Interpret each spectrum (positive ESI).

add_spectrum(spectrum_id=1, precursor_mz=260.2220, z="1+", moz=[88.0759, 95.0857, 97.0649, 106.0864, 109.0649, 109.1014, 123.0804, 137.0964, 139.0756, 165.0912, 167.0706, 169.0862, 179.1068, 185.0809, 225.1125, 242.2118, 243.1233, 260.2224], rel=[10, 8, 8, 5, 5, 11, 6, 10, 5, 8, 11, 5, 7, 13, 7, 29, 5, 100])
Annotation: Best ion formula, uncertain: C14H30NO3+. Retention time: 3.7 min.
Fragment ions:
  95.0857 C7H11+ (C7H19NO3 lost)
  97.0649 C6H9O+ (C8H21NO2 lost)
  109.0649 C7H9O+ (C7H21NO2 lost)
  109.1014 C8H13+ (C6H17NO3 lost)
  123.0804 C8H11O+ (C6H19NO2 lost)
  137.0964 C9H13O+ (C5H17NO2 lost)
  139.0756 C8H11O2+ (C6H19NO lost)
  242.2118 C14H28NO2+ (H2O lost)
  260.2224 C14H30NO3+ (precursor)

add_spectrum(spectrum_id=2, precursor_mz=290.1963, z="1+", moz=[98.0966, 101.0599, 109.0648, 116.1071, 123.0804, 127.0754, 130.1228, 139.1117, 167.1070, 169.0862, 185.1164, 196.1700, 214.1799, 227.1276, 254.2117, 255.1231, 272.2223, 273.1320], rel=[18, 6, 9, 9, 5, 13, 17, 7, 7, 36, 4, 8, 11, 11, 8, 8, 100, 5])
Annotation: Best ion formula, uncertain: C14H28NO5+. Retention time: 3.8 min.

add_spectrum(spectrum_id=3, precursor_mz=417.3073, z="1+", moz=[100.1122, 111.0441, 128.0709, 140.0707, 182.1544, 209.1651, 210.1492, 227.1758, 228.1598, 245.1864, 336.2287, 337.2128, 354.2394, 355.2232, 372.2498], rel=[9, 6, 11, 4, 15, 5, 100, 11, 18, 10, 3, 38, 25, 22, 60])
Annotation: Precursor loses C2H7N to 372.2498. Fragments with one fitting formula: 128.0709 C6H10NO2+, 111.0441 C6H7O2+, 100.1122 C6H14N+. Tentative formulas, best first: C20H41N4O5+ (83% of fragment height). Retention time: 3.8 min.

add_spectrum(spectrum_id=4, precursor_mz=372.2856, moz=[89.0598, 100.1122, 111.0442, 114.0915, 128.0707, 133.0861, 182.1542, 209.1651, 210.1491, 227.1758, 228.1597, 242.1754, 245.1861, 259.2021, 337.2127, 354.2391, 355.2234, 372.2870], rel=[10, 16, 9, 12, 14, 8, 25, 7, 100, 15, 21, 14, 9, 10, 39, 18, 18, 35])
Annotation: Best ion formula, uncertain: C19H38N3O4+. Retention time: 3.8 min.
Fragment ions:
  100.1122 C6H14N+
  111.0442 C6H7O2+
  114.0915 C6H12NO+
  128.0707 C6H10NO2+
  182.1542 C11H20NO+ (C8H18N2O3 lost)
  209.1651 C12H21N2O+ (C7H17NO3 lost)
  210.1491 C12H20NO2+ (C7H18N2O2 lost)
  227.1758 C12H23N2O2+ (C7H15NO2 lost)
  228.1597 C12H22NO3+ (C7H16N2O lost)
  242.1754 C13H24NO3+ (C6H14N2O lost)
  245.1861 C12H25N2O3+ (C7H13NO lost)
  259.2021 C13H27N2O3+ (C6H11NO lost)
  372.2870 C19H38N3O4+ (precursor)

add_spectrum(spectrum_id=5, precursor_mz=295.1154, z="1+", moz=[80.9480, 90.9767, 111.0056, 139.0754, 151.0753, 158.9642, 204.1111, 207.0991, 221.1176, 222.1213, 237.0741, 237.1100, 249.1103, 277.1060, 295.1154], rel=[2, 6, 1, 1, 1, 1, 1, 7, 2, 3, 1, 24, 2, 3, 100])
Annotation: C13H20NaO6+; most likely C13H20O6 as [M+Na]+. No structure assigned. Retention time: 3.9 min.
Fragment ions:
  111.0056 C3H4NaO3+ (C10H16O3 lost)
  139.0754 C8H11O2+ (C5H9NaO4 lost)
  151.0753 C9H11O2+ (C4H9NaO4 lost)
  207.0991 C10H16NaO3+ (C3H4O3 lost)
  221.1176 C13H17O3+ (H3NaO3 lost)
  237.0741 C10H14NaO5+ (C3H6O lost)
  237.1100 C11H18NaO4+ (C2H2O2 lost)
  249.1103 C12H18NaO4+ (CH2O2 lost)
  277.1060 C13H18NaO5+ (H2O lost)
  295.1154 C13H20NaO6+ (precursor)

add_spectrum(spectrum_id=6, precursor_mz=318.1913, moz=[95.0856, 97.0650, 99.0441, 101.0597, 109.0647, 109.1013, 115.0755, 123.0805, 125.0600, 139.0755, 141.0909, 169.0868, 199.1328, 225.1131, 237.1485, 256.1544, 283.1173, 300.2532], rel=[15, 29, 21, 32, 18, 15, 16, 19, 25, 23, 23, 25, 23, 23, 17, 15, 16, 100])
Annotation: Best ion formula, uncertain: C15H28NO6+. Retention time: 4.1 min.
Fragment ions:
  95.0856 C7H11+
  97.0650 C6H9O+
  99.0441 C5H7O2+
  101.0597 C5H9O2+
  109.0647 C7H9O+
  109.1013 C8H13+
  115.0755 C6H11O2+
  123.0805 C8H11O+ (C7H17NO5 lost)
  125.0600 C7H9O2+ (C8H19NO4 lost)
  139.0755 C8H11O2+ (C7H17NO4 lost)
  141.0909 C8H13O2+ (C7H15NO4 lost)
  169.0868 C9H13O3+ (C6H15NO3 lost)
  199.1328 C11H19O3+ (C4H9NO3 lost)
  225.1131 C12H17O4+ (C3H11NO2 lost)
  237.1485 C14H21O3+ (CH7NO3 lost)
  256.1544 C13H22NO4+ (C2H6O2 lost)

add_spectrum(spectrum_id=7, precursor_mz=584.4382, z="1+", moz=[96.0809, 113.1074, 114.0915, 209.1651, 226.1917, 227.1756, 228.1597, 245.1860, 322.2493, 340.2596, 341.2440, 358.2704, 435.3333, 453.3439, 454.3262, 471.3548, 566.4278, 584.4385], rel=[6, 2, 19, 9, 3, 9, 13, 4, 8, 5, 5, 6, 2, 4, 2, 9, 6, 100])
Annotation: Likely NCCCCCC(=O)NCCCCCC(=O)NCCCCCC(=O)NCCCCCC(=O)NCCCCCC(=O)O (C30H57N5O6, [M+H]+). Likely class: Fatty Acyls. Retention time: 4.1 min.
Fragment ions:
  96.0809 C6H10N+
  113.1074 C6H13N2+
  114.0915 C6H12NO+ (piece *C(=O)CCCCCN)
  209.1651 C12H21N2O+
  226.1917 C12H24N3O+
  227.1756 C12H23N2O2+ (piece *C(=O)CCCCCNC(=O)CCCCCN)
  228.1597 C12H22NO3+ (piece *CCCCCC(=O)NCCCCCC(=O)O)
  245.1860 C12H25N2O3+ (piece *NCCCCCC(=O)NCCCCCC(=O)O)
  322.2493 C18H32N3O2+
  340.2596 C18H34N3O3+ (piece *C(=O)CCCCCNC(=O)CCCCCNC(=O)CCCCCN)
  341.2440 C18H33N2O4+ (piece *CCCCCC(=O)NCCCCCC(=O)NCCCCCC(=O)O)
  358.2704 C18H36N3O4+ (piece *NCCCCCC(=O)NCCCCCC(=O)NCCCCCC(=O)O)
  435.3333 C24H43N4O3+ (C6H15NO3 lost)
  453.3439 C24H45N4O4+ (piece *C(=O)CCCCCNC(=O)CCCCCNC(=O)CCCCCNC(=O)CCCCCN)
  471.3548 C24H47N4O5+ (piece *NCCCCCC(=O)NCCCCCC(=O)NCCCCCC(=O)NCCCCCC(=O)O)
  566.4278 C30H56N5O5+ (H2O lost)
  584.4385 C30H58N5O6+ (precursor)
Chance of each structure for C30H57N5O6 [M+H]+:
  NCCCCCC(=O)NCCCCCC(=O)NCCCCCC(=O)NCCCCCC(=O)NCCCCCC(=O)O, p=80%
  other, p=20%

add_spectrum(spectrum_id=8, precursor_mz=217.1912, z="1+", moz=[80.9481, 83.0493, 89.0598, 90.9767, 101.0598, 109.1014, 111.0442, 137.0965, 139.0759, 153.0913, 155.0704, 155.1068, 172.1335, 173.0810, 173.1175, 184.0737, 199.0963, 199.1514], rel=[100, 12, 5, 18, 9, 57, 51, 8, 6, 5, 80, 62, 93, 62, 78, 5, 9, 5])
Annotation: Possibly a dimer of the ion at 109.1014. Precursor loses C2H7N to 172.1335. Fragments with one fitting formula: 172.1335 C9H18NO2+, 109.1014 C8H13+, 101.0598 C5H9O2+. Retention time: 4.1 min.

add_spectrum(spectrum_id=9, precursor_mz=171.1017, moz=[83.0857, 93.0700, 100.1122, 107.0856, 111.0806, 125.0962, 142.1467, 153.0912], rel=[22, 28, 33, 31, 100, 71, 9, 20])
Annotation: C9H15O3+; most likely C9H14O3 as [M+H]+. No structure assigned. Likely class: Lactones. Retention time: 4.2 min.
Fragment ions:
  83.0857 C6H11+ (C3H4O3 lost)
  93.0700 C7H9+ (C2H6O3 lost)
  107.0856 C8H11+ (CH2O2 + H2O lost)
  111.0806 C7H11O+ (C2H4O2 lost)
  125.0962 C8H13O+ (CH2O2 lost)
  153.0912 C9H13O2+ (H2O lost)

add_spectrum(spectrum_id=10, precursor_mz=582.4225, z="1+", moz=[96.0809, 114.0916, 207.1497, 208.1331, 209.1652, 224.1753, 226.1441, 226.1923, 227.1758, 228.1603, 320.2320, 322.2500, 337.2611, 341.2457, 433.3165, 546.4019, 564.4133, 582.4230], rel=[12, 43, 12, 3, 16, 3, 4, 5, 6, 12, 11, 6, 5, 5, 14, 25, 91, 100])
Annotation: Best ion formula, uncertain: C30H56N5O6+. Retention time: 4.2 min.
Fragment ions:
  96.0809 C6H10N+
  114.0916 C6H12NO+
  207.1497 C12H19N2O+
  209.1652 C12H21N2O+
  226.1441 C12H20NO3+
  226.1923 C12H24N3O+
  227.1758 C12H23N2O2+
  228.1603 C12H22NO3+
  322.2500 C18H32N3O2+
  337.2611 C18H33N4O2+
  433.3165 C24H41N4O3+ (C6H15NO3 lost)
  546.4019 C30H52N5O4+ (2 H2O lost)
  564.4133 C30H54N5O5+ (H2O lost)
  582.4230 C30H56N5O6+ (precursor)

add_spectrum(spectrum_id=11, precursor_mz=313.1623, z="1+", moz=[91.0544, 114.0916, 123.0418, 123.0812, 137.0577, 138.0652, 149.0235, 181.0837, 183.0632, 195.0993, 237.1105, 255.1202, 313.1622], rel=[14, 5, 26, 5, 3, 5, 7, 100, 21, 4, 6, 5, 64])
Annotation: C14H26NaO6+; most likely C14H26O6 as [M+Na]+. No structure assigned. Retention time: 4.2 min.
Fragment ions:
  91.0544 C7H7+
  123.0418 C5H8NaO2+ (C9H18O4 lost)
  123.0812 C8H11O+ (C6H15NaO5 lost)
  181.0837 C8H14NaO3+ (C6H12O3 lost)
  183.0632 C7H12NaO4+ (C7H14O2 lost)
  195.0993 C9H16NaO3+ (C5H10O3 lost)
  237.1105 C11H18NaO4+ (C3H8O2 lost)
  255.1202 C11H20NaO5+ (C3H6O lost)
  313.1622 C14H26NaO6+ (precursor)

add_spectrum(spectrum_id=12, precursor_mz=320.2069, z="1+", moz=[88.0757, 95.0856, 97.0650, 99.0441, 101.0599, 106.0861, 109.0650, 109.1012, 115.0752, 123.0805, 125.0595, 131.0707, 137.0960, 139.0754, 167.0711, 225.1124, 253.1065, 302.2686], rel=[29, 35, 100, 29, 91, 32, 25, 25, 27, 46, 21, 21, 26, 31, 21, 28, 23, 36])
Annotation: Best ion formula, uncertain: C15H30NO6+. Retention time: 4.3 min.
Fragment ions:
  88.0757 C4H10NO+
  95.0856 C7H11+
  97.0650 C6H9O+
  99.0441 C5H7O2+
  101.0599 C5H9O2+
  106.0861 C4H12NO2+
  109.0650 C7H9O+
  109.1012 C8H13+
  115.0752 C6H11O2+
  123.0805 C8H11O+ (C7H19NO5 lost)
  125.0595 C7H9O2+ (C8H21NO4 lost)
  131.0707 C6H11O3+ (C9H19NO3 lost)
  137.0960 C9H13O+ (C6H17NO5 lost)
  139.0754 C8H11O2+ (C7H19NO4 lost)
  167.0711 C9H11O3+ (C6H19NO3 lost)
  225.1124 C12H17O4+ (C3H13NO2 lost)
Chance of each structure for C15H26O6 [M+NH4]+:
  CCCOC1C(C2COC(C)(C)O2)OC2OC(C)(C)OC21, p=13%
  other, p=87%

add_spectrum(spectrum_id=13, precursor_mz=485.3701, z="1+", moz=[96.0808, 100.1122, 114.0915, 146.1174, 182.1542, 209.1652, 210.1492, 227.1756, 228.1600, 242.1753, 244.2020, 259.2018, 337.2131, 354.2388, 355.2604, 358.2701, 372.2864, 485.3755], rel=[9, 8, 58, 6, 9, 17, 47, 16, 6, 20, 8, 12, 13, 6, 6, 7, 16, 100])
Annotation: Tentative formulas, best first: C25H49N4O5+ (91% of fragment height). The first would be C25H48N4O5 as [M+H]+. If C25H49N4O5+: assigned ions: 372.2864 C19H38N3O4+, 358.2701 C18H36N3O4+, 355.2604 C19H35N2O4+, 354.2388 C18H32N3O4+, 259.2018 C13H27N2O3+, 244.2020 C12H26N3O2+, 242.1753 C13H24NO3+, 228.1600 C12H22NO3+, 227.1756 C12H23N2O2+, 210.1492 C12H20NO2+, 209.1652 C12H21N2O+, 182.1542 C11H20NO+, 146.1174 C7H16NO2+, 114.0915 C6H12NO+, 100.1122 C6H14N+, 96.0808 C6H10N+. Retention time: 4.3 min.

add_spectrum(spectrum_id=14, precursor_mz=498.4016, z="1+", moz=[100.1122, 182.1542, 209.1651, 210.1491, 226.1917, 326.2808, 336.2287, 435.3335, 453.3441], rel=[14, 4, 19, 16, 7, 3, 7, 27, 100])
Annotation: Precursor loses C2H7N to 453.3441. Fragments with one fitting formula: 100.1122 C6H14N+. Retention time: 4.5 min.

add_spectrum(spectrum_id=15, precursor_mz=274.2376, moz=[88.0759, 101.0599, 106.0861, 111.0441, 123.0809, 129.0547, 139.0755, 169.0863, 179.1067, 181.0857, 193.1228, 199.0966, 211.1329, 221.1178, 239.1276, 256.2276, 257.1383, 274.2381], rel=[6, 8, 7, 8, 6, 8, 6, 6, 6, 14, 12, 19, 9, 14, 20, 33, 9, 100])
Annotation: Best ion formula, uncertain: C15H32NO3+. Retention time: 4.5 min.

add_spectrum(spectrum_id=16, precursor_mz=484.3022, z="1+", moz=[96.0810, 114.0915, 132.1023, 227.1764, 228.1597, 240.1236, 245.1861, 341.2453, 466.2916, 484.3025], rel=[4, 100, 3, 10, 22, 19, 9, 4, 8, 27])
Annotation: Best ion formula, uncertain: C24H42N3O7+. Retention time: 4.6 min.
Fragment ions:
  114.0915 C6H12NO+
  227.1764 C12H23N2O2+
  228.1597 C12H22NO3+
  240.1236 C12H18NO4+
  245.1861 C12H25N2O3+
  466.2916 C24H40N3O6+ (H2O lost)
  484.3025 C24H42N3O7+ (precursor)

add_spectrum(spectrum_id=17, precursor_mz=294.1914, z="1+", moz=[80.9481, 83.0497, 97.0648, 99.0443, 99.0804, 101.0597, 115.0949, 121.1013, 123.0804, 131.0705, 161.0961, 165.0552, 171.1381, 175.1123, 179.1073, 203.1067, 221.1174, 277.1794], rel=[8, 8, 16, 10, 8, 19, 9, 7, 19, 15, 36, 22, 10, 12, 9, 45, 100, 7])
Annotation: Best ion formula, uncertain: C13H28NO6+. This spectrum alone may not be enough to confirm it. Some main peaks are unassigned, so the spectrum may be mixed. Retention time: 4.6 min.

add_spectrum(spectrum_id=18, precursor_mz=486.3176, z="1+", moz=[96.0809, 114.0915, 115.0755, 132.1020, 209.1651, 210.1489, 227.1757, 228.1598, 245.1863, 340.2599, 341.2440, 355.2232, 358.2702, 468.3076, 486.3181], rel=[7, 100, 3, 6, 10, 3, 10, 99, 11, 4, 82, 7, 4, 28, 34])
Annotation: Likely O=C(O)CCCCCNC(=O)CCCCCNC(=O)CCCCCNC(=O)CCCCC(=O)O (C24H43N3O7, [M+H]+). Likely class: Carboxylic acids and derivatives. Retention time: 4.7 min.
Fragment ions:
  96.0809 C6H10N+
  114.0915 C6H12NO+
  132.1020 C6H14NO2+ (piece *NCCCCCC(=O)O)
  209.1651 C12H21N2O+
  227.1757 C12H23N2O2+
  228.1598 C12H22NO3+ (piece *CCCCCC(=O)NCCCCCC(=O)O)
  245.1863 C12H25N2O3+ (piece *NCCCCCC(=O)NCCCCCC(=O)O)
  340.2599 C18H34N3O3+ (C6H10O4 lost)
  341.2440 C18H33N2O4+ (piece *CCCCCC(=O)NCCCCCC(=O)NCCCCCC(=O)O)
  355.2232 C18H31N2O5+ (piece *C(=O)CCCCCNC(=O)CCCCCNC(=O)CCCCC(=O)O)
  358.2702 C18H36N3O4+ (piece *NCCCCCC(=O)NCCCCCC(=O)NCCCCCC(=O)O)
  468.3076 C24H42N3O6+ (H2O lost)
  486.3181 C24H44N3O7+ (precursor)
Chance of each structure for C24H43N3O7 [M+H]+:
  O=C(O)CCCCCNC(=O)CCCCCNC(=O)CCCCCNC(=O)CCCCC(=O)O, p=72%
  other, p=28%

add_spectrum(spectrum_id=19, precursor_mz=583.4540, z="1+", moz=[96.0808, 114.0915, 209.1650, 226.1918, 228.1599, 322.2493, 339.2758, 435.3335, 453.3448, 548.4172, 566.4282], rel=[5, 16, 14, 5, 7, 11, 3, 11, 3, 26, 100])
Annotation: C30H59N6O5+; most likely C30H55N5O5 as [M+NH4]+. No structure assigned. Retention time: 4.7 min.
Fragment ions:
  96.0808 C6H10N+
  114.0915 C6H12NO+
  209.1650 C12H21N2O+
  226.1918 C12H24N3O+
  228.1599 C12H22NO3+
  322.2493 C18H32N3O2+
  435.3335 C24H43N4O3+ (C6H16N2O2 lost)
  548.4172 C30H54N5O4+ (H2O + NH3 lost)
  566.4282 C30H56N5O5+ (NH3 lost)
Chance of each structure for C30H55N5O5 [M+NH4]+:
  O=C1CCCCCNC(=O)CCCCCNC(=O)CCCCCNC(=O)CCCCCNC(=O)CCCCCN1, p=49%
  other, p=51%

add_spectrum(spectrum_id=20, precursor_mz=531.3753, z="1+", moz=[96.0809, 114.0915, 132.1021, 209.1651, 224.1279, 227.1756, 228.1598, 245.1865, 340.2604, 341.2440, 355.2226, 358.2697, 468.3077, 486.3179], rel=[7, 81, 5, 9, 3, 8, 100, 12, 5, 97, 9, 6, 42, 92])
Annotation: Precursor loses C2H7N to 486.3179. Fragments with one fitting formula: 114.0915 C6H12NO+, 96.0809 C6H10N+. Tentative formulas, best first: C26H51N4O7+ (98% of fragment height). Retention time: 4.7 min.

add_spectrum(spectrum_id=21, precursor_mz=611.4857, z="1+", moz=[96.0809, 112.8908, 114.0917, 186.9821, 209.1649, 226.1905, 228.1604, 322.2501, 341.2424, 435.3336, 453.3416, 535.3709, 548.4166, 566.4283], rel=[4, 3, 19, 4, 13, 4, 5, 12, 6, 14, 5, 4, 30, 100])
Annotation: Precursor loses C2H7N to 566.4283. Fragments with one fitting formula: 114.0917 C6H12NO+. Retention time: 4.7 min.

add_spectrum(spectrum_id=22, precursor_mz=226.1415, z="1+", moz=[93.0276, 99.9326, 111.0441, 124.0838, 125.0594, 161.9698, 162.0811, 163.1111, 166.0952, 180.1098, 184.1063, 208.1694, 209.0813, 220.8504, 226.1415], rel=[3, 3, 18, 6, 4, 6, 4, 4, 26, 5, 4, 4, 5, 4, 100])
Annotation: Fragments with one fitting formula: 125.0594 C7H9O2+. Retention time: 4.7 min.

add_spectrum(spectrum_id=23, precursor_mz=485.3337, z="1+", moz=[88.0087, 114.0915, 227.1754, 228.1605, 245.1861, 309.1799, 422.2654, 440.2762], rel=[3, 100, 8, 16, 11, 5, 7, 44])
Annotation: Precursor loses C2H7N to 440.2762. Fragments with one fitting formula: 114.0915 C6H12NO+. Tentative formulas, best first: C24H45N4O6+ (79% of fragment height). Retention time: 4.9 min.

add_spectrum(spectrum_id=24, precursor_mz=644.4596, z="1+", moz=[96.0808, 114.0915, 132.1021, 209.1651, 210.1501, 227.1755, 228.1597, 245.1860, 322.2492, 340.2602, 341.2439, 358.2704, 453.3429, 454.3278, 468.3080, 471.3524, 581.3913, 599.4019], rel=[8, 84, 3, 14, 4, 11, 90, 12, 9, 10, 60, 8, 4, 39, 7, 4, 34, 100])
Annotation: Best ion formula, uncertain: C32H62N5O8+. Retention time: 5.0 min.
Fragment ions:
  96.0808 C6H10N+
  114.0915 C6H12NO+
  209.1651 C12H21N2O+
  227.1755 C12H23N2O2+
  228.1597 C12H22NO3+
  245.1860 C12H25N2O3+
  322.2492 C18H32N3O2+
  340.2602 C18H34N3O3+
  341.2439 C18H33N2O4+
  358.2704 C18H36N3O4+
  454.3278 C24H44N3O5+ (C8H18N2O3 lost)
  468.3080 C24H42N3O6+ (C8H20N2O2 lost)
  581.3913 C30H53N4O7+ (C2H9NO lost)
  599.4019 C30H55N4O8+ (C2H7N lost)

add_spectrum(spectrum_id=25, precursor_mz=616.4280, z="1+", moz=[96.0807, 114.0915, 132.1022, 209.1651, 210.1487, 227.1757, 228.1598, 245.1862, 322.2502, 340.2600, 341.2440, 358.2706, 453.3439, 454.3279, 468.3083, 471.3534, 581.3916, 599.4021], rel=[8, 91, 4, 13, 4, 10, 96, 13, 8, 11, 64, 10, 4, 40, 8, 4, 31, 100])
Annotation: Best ion formula, uncertain: C30H58N5O8+. Retention time: 5.0 min.
Fragment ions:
  96.0807 C6H10N+
  114.0915 C6H12NO+
  209.1651 C12H21N2O+
  227.1757 C12H23N2O2+
  228.1598 C12H22NO3+
  245.1862 C12H25N2O3+
  322.2502 C18H32N3O2+
  340.2600 C18H34N3O3+
  341.2440 C18H33N2O4+
  358.2706 C18H36N3O4+
  454.3279 C24H44N3O5+ (C6H14N2O3 lost)
  468.3083 C24H42N3O6+ (C6H16N2O2 lost)
  471.3534 C24H47N4O5+ (C6H11NO3 lost)
  581.3916 C30H53N4O7+ (H2O + NH3 lost)
  599.4021 C30H55N4O8+ (NH3 lost)

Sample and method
Source given for the study: Ocean Environmental Samples
Mass spectrometer: Q Exactive
Method: Q Exactive LC-MS
Study: 220420 PlumesBlooms EnvMetabOrbi
